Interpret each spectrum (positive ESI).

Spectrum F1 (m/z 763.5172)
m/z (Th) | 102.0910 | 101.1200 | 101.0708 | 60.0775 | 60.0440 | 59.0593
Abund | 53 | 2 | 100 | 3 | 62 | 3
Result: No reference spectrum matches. No formula scored well. Small ions: 101.0708 C4H9N2O+, 60.0440 C2H6NO+. Eluted at 8.6 min.

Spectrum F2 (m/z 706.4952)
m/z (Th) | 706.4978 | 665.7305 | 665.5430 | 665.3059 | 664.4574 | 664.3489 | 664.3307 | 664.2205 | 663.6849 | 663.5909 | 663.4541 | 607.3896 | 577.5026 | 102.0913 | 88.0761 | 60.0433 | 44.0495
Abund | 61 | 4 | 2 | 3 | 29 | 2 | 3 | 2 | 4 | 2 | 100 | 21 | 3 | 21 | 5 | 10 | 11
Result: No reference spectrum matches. No formula scored well. Small ions: 88.0761 C4H10NO+, 60.0433 C2H6NO+, 44.0495 C2H6N+. Eluted at 8.6 min.

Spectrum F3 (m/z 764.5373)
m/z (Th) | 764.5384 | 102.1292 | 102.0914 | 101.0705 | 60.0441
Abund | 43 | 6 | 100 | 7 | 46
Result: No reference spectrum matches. No formula scored well. Small ions: 101.0705 C4H9N2O+, 60.0441 C2H6NO+. Eluted at 8.6 min.

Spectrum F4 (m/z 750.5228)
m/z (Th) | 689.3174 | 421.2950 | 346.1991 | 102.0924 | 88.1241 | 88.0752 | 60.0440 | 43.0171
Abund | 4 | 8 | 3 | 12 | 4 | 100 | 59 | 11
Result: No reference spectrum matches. No formula scored well. Small ions: 88.0752 C4H10NO+, 60.0440 C2H6NO+, 43.0171 C2H3O+. Eluted at 8.6 min.

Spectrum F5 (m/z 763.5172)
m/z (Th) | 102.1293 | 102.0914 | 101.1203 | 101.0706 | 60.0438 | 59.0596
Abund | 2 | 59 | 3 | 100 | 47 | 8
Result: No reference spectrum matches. No formula scored well. Small ions: 101.0706 C4H9N2O+, 60.0438 C2H6NO+, 59.0596 C2H7N2+. Eluted at 8.7 min.

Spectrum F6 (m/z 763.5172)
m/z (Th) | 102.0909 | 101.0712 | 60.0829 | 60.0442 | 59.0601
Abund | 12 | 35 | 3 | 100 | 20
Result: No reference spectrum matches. No formula scored well. Small ions: 101.0712 C4H9N2O+, 60.0442 C2H6NO+, 59.0601 C2H7N2+. Eluted at 8.7 min.

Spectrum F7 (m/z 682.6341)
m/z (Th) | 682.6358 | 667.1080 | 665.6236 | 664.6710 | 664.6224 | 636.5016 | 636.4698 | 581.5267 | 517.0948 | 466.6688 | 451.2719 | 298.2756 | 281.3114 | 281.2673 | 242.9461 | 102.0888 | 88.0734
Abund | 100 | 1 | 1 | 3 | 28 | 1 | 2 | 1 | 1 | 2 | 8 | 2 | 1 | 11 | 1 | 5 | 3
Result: C42H84NO5+; most likely C42H83NO5 as [M+H]+. No structure assigned. Likely class: Sphingolipids. Eluted at 8.7 min.
Peak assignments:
664.6224 C42H82NO4+
682.6358 C42H84NO5+ precursor

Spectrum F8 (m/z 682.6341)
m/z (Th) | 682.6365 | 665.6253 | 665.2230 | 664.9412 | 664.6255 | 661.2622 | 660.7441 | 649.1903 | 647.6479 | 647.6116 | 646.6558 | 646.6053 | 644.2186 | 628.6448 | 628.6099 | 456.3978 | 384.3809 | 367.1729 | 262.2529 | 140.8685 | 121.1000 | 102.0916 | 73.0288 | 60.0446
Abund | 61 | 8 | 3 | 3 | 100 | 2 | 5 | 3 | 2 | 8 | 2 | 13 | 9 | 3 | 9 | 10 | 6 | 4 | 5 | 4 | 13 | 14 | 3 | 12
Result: A weak lead: Cer 42:1;O4, C42H83NO5, [M+H]+. Eluted at 8.7 min.
Peak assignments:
60.0446 C2H6NO+
102.0916 C5H12NO+
121.1000 C9H13+
262.2529 C18H32N+
384.3809 C24H50NO2+
664.6255 C42H82NO4+
682.6365 C42H84NO5+ precursor

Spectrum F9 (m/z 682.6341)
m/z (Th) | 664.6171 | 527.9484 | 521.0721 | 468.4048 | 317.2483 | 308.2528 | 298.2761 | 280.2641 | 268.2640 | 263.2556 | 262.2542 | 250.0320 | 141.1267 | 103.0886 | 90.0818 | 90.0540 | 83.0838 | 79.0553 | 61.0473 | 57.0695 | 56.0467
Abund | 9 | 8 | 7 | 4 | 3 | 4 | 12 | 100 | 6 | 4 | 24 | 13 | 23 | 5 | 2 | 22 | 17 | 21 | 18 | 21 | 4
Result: C42H84NO5+; most likely C42H83NO5 as [M+H]+. No structure assigned. Eluted at 8.7 min.
Peak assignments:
57.0695 C4H9+
90.0540 C3H8NO2+
141.1267 C9H17O+
262.2542 C18H32N+
268.2640 C17H34NO+
280.2641 C18H34NO+
664.6171 C42H82NO4+

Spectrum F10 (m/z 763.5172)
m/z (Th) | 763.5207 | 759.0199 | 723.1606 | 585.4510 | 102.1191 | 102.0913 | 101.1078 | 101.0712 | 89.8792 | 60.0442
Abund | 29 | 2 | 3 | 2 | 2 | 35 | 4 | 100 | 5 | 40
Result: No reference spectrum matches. No formula scored well. Small ions: 101.0712 C4H9N2O+, 60.0442 C2H6NO+. Eluted at 8.7 min.

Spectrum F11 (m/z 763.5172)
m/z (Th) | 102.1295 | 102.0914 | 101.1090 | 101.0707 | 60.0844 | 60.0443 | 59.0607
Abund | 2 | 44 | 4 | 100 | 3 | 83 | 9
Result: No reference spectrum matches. No formula scored well. Small ions: 101.0707 C4H9N2O+, 60.0443 C2H6NO+, 59.0607 C2H7N2+. Eluted at 8.7 min.

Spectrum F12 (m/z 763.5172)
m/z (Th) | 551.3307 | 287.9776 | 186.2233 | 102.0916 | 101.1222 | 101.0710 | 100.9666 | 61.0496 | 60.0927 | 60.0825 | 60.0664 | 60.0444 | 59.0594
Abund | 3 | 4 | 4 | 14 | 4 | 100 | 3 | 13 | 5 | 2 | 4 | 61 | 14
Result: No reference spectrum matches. No formula scored well. Small ions: 102.0916 C5H12NO+, 101.0710 C4H9N2O+, 60.0444 C2H6NO+, 59.0594 C2H7N2+. Eluted at 8.7 min.

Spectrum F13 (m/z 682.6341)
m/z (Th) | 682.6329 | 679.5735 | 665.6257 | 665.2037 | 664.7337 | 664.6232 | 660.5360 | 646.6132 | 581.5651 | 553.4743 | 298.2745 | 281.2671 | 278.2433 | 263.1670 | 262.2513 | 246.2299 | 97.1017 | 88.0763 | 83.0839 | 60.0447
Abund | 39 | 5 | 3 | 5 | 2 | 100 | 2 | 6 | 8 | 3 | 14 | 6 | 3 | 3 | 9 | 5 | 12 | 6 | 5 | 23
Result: C42H84NO5+; most likely C42H83NO5 as [M+H]+. No structure assigned. Eluted at 8.7 min.
Peak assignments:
60.0447 C2H6NO+
88.0763 C4H10NO+
97.1017 C7H13+
262.2513 C18H32N+
298.2745 C18H36NO2+
581.5651 C41H73O+
646.6132 C42H80NO3+
664.6232 C42H82NO4+
682.6329 C42H84NO5+ precursor

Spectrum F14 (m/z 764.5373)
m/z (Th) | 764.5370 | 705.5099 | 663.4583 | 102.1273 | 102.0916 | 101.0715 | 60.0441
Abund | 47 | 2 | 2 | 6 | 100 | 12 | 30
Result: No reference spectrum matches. No formula scored well. Small ions: 102.1273 C6H16N+, 102.0916 C5H12NO+, 101.0715 C4H9N2O+, 60.0441 C2H6NO+. Eluted at 8.7 min.

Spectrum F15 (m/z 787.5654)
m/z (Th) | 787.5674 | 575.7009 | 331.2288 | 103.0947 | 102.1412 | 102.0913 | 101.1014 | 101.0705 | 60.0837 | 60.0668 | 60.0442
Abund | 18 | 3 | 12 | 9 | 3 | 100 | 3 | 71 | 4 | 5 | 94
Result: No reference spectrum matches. No formula scored well. Small ions: 101.0705 C4H9N2O+, 60.0442 C2H6NO+. Eluted at 8.7 min.

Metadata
Organism: Thapsia garganica
Preparation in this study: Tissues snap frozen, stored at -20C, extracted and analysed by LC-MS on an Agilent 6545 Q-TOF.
Title: Thapsia Chemical Defense
